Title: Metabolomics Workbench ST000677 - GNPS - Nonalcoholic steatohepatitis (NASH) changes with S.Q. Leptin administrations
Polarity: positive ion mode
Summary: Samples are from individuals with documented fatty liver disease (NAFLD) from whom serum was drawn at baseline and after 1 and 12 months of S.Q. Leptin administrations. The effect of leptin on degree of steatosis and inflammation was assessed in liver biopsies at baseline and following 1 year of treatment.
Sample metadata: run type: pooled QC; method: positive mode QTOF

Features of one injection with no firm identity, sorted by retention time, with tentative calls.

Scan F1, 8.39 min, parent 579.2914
301.1401:100[C16H22NaO4+] 579.2895:20[C32H44NaO8+ (precursor)]
Tentative composition C32H44NaO8+. A better scan would help confirm this. Confidence 0.78.

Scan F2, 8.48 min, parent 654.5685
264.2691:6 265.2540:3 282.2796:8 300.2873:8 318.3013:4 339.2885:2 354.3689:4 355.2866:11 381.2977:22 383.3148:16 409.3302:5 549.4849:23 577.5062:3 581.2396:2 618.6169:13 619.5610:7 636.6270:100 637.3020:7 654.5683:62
Tentative composition C39H76NO6+.

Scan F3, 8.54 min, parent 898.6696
655.6219:1 715.6026:2 779.6132:2 811.6148:1 837.6812:2 838.6802:16 839.5898:13[C49H85NaO7P+ (C3H9N lost)] 840.6851:2 898.6619:100[C52H94NNaO7P+ (precursor)]
C52H94NNaO7P+; most likely C52H94NO7P as [M+Na]+. No structure assigned. Class: Glycerophospholipids. Confidence 0.83.

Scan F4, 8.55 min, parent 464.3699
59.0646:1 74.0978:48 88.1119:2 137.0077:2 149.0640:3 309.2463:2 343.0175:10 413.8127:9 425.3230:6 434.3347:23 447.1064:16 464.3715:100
Tentative composition C28H50NO4+. A better scan would help confirm this.

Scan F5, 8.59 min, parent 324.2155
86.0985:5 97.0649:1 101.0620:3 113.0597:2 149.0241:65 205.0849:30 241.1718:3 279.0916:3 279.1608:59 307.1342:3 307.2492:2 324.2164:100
Tentative composition C18H30NO4+. The call may need more than this one scan.

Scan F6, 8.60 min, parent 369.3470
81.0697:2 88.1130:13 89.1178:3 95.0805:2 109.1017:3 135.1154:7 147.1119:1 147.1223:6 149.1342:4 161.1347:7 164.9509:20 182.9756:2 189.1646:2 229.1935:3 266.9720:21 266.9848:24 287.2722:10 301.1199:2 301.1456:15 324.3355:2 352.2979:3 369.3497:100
Fragments with one fitting formula: 147.1119 C6H15N2O2+, 109.1017 C8H13+, 81.0697 C6H9+.

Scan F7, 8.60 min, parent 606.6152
266.2845:19[C18H36N+] 284.2961:3[C18H38NO+] 340.3569:7[C22H46NO+] 588.6021:28 604.6807:1 606.6158:100[C40H80NO2+ (precursor)]
Composition C40H80NO2+; not identified further. Class: Sphingolipids. Confidence 1.00.
Chance of each structure for C40H79NO2 [M+H]+: N-[(E,2S,3R)-3-hydroxyoctadec-4-en-2-yl]docosanamide, CCCCCCCCCCCCCC=CC(O)C(C)NC(=O)CCCCCCCCCCCCCCCCCCCCC: 0.43; CCCCCCCCCCCCCC=CC(O)CCNC(=O)CCCCCCCCCCCCCCCCCCCCC (in silico): 0.03; CCCCCCCCCCCCCC=CCC(CO)NC(=O)CCCCCCCCCCCCCCCCCCCCC (in silico): 0.03; none of these: 0.51

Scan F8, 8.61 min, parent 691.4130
300.1879:1 301.1402:30[C16H22NaO4+] 413.2660:100 691.4171:32[C40H60NaO8+ (precursor)]
Tentative composition C40H60NaO8+. A better scan would help confirm this. Confidence 0.84.

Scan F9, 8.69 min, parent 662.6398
264.2667:14 266.2813:2 278.2836:18[C19H36N+] 282.2824:2 296.2933:2 440.3795:1 462.3590:1 614.6188:2 626.6215:10[C43H80NO+ (2 H2O lost)] 644.6325:100[C43H82NO2+ (H2O lost)] 662.6388:40[C43H84NO3+ (precursor)]
A weak lead: Cer 43:2;O2, C43H83NO3, [M+H]+. Confidence 0.59.

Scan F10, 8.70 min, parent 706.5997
59.0626:2 184.0737:1 339.2874:1[C21H39O3+] 367.3305:1 385.3469:8[C27H45O+] 407.3047:1 407.3242:1 409.3281:4 411.3447:5[C25H47O4+] 433.3206:3[C26H43NO4+•] 433.3462:1 435.3479:1[C27H47O4+] 461.3539:3 547.4695:12[C35H63O4+] 573.4836:3 601.5099:3 629.5314:2 630.6216:1 671.5765:1 688.6808:1 689.5713:3[C43H77O6+ (NH3 lost)] 706.5948:100[C43H80NO6+ (precursor)]
Tentative composition C43H80NO6+. A better scan would help confirm this. Confidence 0.74.

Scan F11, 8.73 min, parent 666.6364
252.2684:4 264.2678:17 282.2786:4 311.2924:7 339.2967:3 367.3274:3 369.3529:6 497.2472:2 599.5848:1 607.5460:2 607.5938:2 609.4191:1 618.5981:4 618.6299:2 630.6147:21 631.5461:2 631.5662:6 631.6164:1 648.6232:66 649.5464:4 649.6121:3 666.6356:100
Tentative composition C42H84NO4+. A better scan would help confirm this.

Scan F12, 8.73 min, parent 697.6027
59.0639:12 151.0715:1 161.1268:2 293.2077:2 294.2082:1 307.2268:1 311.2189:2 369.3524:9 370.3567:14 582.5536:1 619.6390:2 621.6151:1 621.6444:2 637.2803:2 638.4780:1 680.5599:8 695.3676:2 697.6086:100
Tentative composition C41H81N2O6+. Another ion of the same compound would help confirm this.

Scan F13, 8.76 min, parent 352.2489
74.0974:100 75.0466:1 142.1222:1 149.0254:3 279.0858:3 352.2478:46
Composition C20H34NO4+; not identified further. A better scan would help confirm this.

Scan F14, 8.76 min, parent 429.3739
57.0760:1 67.0556:1 88.1131:2 137.0903:1 137.1027:2 147.0727:2 149.0958:2[C10H13O+] 163.1100:4 165.0900:23[C10H13O2+] 177.0875:5 187.1152:1 191.1131:2 205.1188:3 319.1908:3 401.3425:3[C27H45O2+ (C2H4 lost)] 411.3714:4 429.3724:100[C29H49O2+ (precursor)]
Tentative composition C29H49O2+. A better scan would help confirm this. Confidence 0.86.

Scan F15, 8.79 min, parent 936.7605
184.0739:3 301.1331:3 621.4669:1 658.6104:100 679.4703:2 792.6361:3 838.6866:3 851.6917:13[C58H91O4+ (CH11NO3 lost)] 854.7287:2 876.5921:2 876.6755:3 878.6978:41[C56H94O7+•] 901.5419:2 901.7175:8 901.7493:2 901.7802:1 918.7648:2 919.5793:2
Tentative composition C59H102NO7+.

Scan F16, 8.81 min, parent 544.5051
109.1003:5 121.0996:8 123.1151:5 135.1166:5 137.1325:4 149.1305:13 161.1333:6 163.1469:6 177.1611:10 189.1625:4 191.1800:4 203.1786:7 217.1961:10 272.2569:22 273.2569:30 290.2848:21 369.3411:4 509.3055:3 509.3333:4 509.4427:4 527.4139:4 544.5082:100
Tentative formulas, best first: C36H66NO2+ (57% of fragment height). Assuming C36H66NO2+: fragment formulas: 290.2848 C20H36N+, 273.2569 C20H33+, 272.2569 C16H34NO2+, 217.1961 C16H25+, 203.1786 C15H23+, 191.1800 C14H23+, 161.1333 C12H17+, 137.1325 C10H17+, 135.1166 C10H15+, 109.1003 C8H13+.

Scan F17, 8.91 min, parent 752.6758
88.1123:33 102.1278:100 103.0865:11 103.1309:17 264.2684:13[C18H34N+] 265.2767:7 361.2810:13 467.4050:5 523.4680:28 549.4872:38[C35H65O4+] 551.5058:9[C35H67O4+] 577.5267:6 614.6194:9[C42H80NO+] 632.6301:64[C42H82NO2+] 633.6393:81 635.6321:5[C42H83O3+] 650.6429:30[C42H84NO3+] 651.6223:8 651.6537:20 665.5338:5 735.6082:7 750.4218:8
Tentative composition C46H90NO6+. A better scan would help confirm this. Confidence 0.79.

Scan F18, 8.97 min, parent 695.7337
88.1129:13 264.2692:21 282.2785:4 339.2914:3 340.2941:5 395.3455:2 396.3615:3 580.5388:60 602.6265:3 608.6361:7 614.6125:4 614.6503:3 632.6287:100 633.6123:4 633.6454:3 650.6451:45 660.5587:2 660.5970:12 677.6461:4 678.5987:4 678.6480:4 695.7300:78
Likely inorganic or metal-containing ion. Confidence 0.80.

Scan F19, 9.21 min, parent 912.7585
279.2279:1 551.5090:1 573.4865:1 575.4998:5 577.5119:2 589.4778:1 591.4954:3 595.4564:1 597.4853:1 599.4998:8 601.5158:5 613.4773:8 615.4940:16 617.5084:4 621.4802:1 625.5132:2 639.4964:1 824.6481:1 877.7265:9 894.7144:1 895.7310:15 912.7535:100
Tentative composition C57H100NO7+. The selected precursor is its M+2 isotope peak.

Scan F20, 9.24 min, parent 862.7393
279.2316:1 547.4691:2[C35H63O4+] 549.4852:16[C35H65O4+] 563.4639:24[C35H63O5+] 565.4816:15[C35H65O5+] 575.5025:17[C37H67O4+] 577.5180:1 589.4801:22[C37H65O5+] 591.4958:15[C37H67O5+] 603.5319:3[C39H71O4+] 617.5110:10[C39H69O5+] 827.7102:1[C53H95O6+ (H2O + NH3 lost)] 845.7184:11[C53H97O7+ (NH3 lost)] 859.9786:1 862.7450:100[C53H100NO7+ (precursor)]
C53H100NO7+; most likely C53H96O7 as [M+NH4]+. No structure assigned. Confidence 0.99.

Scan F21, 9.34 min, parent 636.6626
268.2990:18[C18H38N+] 286.3081:3 368.3862:6[C24H50NO+] 618.6541:25[C42H84NO+ (H2O lost)] 619.5950:1 619.6367:1[C42H83O2+ (NH3 lost)] 636.6627:100[C42H86NO2+ (precursor)]
Tentatively N-[(2S,3R)-3-hydroxyoctadecan-2-yl]tetracosanamide, CCCCCCCCCCCCCCCCCCCCCCCC(=O)NC(C)C(O)CCCCCCCCCCCCCCC or a related isomer (C42H85NO2, [M+H]+). Confidence 0.53.
Chance of each structure for C42H85NO2 [M+H]+: N-[(2S,3R)-3-hydroxyoctadecan-2-yl]tetracosanamide, CCCCCCCCCCCCCCCCCCCCCCCC(=O)NC(C)C(O)CCCCCCCCCCCCCCC: 0.53; N-(1-hydroxyoctadecan-2-yl)tetracosanamide, CCCCCCCCCCCCCCCCCCCCCCCC(=O)NC(CO)CCCCCCCCCCCCCCCC: 0.05; none of these: 0.42

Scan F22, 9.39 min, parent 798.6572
161.1309:4 263.2362:1 391.2825:1 499.3762:2 501.3907:16[C32H53O4+] 525.3903:23[C34H53O4+] 527.4068:3[C34H55O4+] 575.5004:65[C37H67O4+] 781.6317:1 796.1109:1 798.6568:100[C50H88NO6+ (precursor)]
Tentative composition C50H88NO6+.
